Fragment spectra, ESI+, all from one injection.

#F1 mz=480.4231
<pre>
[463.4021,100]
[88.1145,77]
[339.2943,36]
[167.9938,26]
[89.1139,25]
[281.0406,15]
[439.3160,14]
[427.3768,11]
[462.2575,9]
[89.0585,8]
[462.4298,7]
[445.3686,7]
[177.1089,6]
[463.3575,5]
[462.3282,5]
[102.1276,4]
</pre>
Best ion formula, uncertain: C26H58NO6+. A better scan would help confirm this. RT = 215 s

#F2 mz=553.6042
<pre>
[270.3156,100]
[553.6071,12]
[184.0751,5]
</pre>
Candidate ion formulas, none certain: C36H77N2O+, score 0.25. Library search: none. RT = 209 s

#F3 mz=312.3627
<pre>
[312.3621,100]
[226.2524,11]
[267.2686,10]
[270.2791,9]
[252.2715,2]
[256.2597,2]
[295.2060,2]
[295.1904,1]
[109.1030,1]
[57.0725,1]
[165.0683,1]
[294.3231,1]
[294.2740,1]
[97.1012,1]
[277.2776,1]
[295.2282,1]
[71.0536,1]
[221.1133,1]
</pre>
Best ion formula, uncertain: C21H46N+. RT = 210 s

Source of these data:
Organism: Mus musculus
Strain: C57BL/6
Material: dorsal root ganglia
Time: 24 weeks of age
Treatment: high-fat diet plus streptozotocin
Title: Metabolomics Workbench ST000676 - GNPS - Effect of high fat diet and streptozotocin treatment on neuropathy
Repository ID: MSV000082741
